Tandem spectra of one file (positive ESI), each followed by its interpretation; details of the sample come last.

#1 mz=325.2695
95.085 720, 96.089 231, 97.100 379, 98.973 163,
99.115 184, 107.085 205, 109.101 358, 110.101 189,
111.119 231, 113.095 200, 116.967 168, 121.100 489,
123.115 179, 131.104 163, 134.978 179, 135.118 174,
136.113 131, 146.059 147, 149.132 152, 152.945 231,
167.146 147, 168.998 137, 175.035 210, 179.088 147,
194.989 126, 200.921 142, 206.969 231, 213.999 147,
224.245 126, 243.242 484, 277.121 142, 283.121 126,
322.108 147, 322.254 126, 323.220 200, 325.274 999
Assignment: By mass alone: 135.118 C10H15+, 99.115 C7H15+, 97.100 C7H13+. No formula scored well. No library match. RT = 10.7 min

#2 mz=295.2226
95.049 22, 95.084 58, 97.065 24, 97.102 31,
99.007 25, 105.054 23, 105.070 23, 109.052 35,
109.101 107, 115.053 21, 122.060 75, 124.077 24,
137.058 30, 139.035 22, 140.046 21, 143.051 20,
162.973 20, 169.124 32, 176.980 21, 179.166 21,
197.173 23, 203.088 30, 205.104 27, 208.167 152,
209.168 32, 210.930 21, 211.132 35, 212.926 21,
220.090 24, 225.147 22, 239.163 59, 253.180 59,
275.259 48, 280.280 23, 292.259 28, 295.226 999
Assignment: Ion formula probably C18H31O3+. A better scan would help confirm this. RT = 11.0 min

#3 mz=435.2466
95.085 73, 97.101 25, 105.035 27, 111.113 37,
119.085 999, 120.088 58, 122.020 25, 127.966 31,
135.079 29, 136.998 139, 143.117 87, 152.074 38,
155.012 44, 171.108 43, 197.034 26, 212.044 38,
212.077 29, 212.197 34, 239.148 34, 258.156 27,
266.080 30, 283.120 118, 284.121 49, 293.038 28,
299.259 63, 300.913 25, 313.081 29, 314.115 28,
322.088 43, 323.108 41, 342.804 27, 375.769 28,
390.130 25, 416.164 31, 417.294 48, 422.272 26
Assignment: Ion formula probably C21H40O7P+. This ion alone may not settle the call. (p = 0.68). RT = 10.6 min.
Peaks: 299.259 C18H35O3+; 136.998 C3H6O4P+; 119.085 C9H11+; 95.085 C7H11+

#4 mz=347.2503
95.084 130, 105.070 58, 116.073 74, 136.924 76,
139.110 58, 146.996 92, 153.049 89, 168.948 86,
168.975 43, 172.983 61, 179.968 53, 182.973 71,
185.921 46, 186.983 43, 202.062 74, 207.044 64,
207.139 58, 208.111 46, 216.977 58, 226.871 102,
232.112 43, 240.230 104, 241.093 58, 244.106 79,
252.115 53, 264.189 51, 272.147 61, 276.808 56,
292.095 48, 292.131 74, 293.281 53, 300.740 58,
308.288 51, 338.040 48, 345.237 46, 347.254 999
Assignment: Ion formula probably C20H36NaO3+. This ion alone may not settle the call. RT = 12.0 min

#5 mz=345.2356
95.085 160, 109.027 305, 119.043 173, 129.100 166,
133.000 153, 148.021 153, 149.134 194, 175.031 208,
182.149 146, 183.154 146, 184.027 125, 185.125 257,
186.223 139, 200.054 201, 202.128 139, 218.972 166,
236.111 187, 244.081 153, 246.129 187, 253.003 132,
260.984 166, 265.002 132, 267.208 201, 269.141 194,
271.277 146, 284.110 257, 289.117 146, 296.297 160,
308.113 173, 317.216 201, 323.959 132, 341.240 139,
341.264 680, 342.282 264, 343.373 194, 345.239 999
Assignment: Ion formula probably C20H34NaO3+. This ion alone may not settle the call. Much of the strong signal is not assigned to this ion. RT = 11.7 min

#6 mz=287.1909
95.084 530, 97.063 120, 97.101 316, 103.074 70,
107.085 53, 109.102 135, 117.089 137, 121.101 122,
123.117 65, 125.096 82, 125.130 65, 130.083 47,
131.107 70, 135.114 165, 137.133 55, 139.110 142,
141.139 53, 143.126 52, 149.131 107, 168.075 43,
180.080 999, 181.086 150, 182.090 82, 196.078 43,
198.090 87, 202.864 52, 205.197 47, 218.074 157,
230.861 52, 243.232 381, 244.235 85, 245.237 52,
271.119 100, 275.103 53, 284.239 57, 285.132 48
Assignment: By mass alone: 141.139 C8H17N2+, 137.133 C10H17+, 125.130 C9H17+, 123.117 C9H15+, 109.102 C8H13+, 97.101 C7H13+. No formula scored well. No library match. RT = 12.8 min

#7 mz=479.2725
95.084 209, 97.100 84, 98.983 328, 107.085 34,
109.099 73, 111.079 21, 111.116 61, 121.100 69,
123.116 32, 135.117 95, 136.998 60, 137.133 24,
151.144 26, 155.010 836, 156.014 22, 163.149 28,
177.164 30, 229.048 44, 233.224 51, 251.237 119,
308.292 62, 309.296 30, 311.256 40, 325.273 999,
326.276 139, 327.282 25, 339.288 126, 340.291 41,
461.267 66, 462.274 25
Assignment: Ion formula probably C23H44O8P+. Likely class: Glycerophospholipids. (p = 0.81). RT = 11.0 min.
Peaks: 461.267 C23H42O7P+ (loss of H2O); 339.288 C21H39O3+; 325.273 C20H37O3+; 311.256 C19H35O3+; 251.237 C17H31O+; 233.224 C17H29+; 155.010 C3H8O5P+; 136.998 C3H6O4P+; 135.117 C10H15+; 121.100 C9H13+; 111.116 C8H15+; 109.099 C8H13+; 98.983 H4O4P+; 97.100 C7H13+; 95.084 C7H11+

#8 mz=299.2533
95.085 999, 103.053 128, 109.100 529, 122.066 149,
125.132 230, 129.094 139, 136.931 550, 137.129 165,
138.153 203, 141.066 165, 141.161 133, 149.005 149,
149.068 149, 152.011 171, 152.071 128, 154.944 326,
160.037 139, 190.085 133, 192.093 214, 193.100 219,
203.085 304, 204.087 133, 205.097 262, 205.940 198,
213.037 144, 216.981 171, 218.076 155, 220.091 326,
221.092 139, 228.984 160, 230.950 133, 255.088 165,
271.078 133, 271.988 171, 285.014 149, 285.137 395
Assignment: Ion formula probably C18H35O3+. The call may need more than this one scan. RT = 10.5 min

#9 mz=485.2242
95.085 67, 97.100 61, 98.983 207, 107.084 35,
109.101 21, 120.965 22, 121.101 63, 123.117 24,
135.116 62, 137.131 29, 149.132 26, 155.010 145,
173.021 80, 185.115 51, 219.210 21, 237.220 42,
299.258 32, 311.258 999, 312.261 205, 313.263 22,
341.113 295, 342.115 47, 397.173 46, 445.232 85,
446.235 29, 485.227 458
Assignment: Ion C22H39NaO8P+, likely [M+Na]+ of C22H39O8P; structure open. Likely class: Organic phosphoric acids and derivatives. A better scan would help confirm this. (p = 0.88). RT = 10.4 min.
Peaks: 485.227 C22H39NaO8P+ (precursor); 341.113 C14H23NaO6P+; 311.258 C19H35O3+; 135.116 C10H15+; 121.101 C9H13+; 97.100 C7H13+; 95.085 C7H11+
Possible structures for C22H39O8P [M+Na]+ (probability): CCCCOCCOCCOP(=O)(OCCOCCOCCCC)Oc1ccccc1 (in silico) 0.19; not listed 0.81

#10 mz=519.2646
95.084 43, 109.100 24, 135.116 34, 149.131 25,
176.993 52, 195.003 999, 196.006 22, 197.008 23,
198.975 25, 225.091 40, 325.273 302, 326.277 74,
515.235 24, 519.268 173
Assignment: Tentatively the lipid LPG 17:1 (C23H45O9P, [M+Na]+). (p = 0.56). RT = 10.8 min

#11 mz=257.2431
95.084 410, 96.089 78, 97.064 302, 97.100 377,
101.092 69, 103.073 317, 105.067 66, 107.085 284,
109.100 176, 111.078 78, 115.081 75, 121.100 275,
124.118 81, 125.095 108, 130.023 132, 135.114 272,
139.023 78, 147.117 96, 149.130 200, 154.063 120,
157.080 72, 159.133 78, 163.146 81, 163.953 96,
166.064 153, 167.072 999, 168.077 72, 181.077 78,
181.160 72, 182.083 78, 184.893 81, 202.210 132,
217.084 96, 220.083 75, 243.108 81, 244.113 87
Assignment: By mass alone: 97.100 C7H13+. No formula scored well. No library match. RT = 13.4 min

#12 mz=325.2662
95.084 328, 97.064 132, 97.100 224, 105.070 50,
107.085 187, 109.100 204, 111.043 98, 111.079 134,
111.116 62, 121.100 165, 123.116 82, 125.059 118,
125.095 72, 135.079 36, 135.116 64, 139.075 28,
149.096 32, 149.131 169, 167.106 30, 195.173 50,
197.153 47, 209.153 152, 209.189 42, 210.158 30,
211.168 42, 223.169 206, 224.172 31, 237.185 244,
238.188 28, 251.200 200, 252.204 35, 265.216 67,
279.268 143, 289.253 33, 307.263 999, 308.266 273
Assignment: By mass alone: 111.116 C8H15+, 97.100 C7H13+. No formula scored well. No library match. RT = 12.2 min

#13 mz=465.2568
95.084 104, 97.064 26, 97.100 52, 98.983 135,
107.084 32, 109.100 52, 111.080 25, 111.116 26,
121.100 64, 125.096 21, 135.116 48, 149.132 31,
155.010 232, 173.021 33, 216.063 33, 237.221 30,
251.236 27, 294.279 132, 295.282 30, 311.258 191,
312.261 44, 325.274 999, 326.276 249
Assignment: Ion formula probably C22H42O8P+. (p = 0.61). RT = 10.4 min.
Peaks: 325.274 C20H37O3+; 311.258 C19H35O3+; 135.116 C10H15+; 121.100 C9H13+; 109.100 C8H13+; 98.983 H4O4P+; 97.100 C7H13+; 95.084 C7H11+

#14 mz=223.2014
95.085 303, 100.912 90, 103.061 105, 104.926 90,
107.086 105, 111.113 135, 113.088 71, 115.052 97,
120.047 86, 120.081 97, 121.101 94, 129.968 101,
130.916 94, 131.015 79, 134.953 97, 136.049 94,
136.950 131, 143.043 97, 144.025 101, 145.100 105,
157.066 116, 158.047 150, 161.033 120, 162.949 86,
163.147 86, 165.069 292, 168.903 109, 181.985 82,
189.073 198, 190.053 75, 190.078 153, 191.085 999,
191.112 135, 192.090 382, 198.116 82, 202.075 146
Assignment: No formula scored well. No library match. RT = 10.5 min

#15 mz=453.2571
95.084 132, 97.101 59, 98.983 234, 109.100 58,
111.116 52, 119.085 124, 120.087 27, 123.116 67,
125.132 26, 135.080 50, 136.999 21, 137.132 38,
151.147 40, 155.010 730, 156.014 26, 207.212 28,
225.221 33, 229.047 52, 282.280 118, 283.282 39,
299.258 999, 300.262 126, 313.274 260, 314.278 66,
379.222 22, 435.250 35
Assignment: Ion C21H42O8P+, likely [M+H]+ of C21H41O8P; structure open. Likely class: Glycerophospholipids. A better scan would help confirm this. (p = 0.73). RT = 10.6 min.
Peaks: 313.274 C19H37O3+; 299.258 C18H35O3+; 151.147 C11H19+; 135.080 C9H11O+; 123.116 C9H15+; 119.085 C9H11+; 111.116 C8H15+; 109.100 C8H13+; 98.983 H4O4P+; 97.101 C7H13+; 95.084 C7H11+

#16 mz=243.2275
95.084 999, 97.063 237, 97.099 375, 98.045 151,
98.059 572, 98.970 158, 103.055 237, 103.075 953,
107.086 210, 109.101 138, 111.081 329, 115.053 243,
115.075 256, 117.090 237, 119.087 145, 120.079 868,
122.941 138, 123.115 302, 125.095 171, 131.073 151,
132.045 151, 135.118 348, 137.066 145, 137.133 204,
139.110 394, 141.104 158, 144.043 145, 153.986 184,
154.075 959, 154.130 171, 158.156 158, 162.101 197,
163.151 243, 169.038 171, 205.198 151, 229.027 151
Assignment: No formula scored well. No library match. RT = 12.7 min

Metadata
Organism or sample type: Photorhabdus or Xenorhabdus
MS platform: impact
Preparation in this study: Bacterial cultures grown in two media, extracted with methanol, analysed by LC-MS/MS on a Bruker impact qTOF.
This injection: material: bacterial culture extract; method: Bruker impact qTOF LC-MS/MS; extract: methanol
Study: PhotoXeno Thai screen
Keywords: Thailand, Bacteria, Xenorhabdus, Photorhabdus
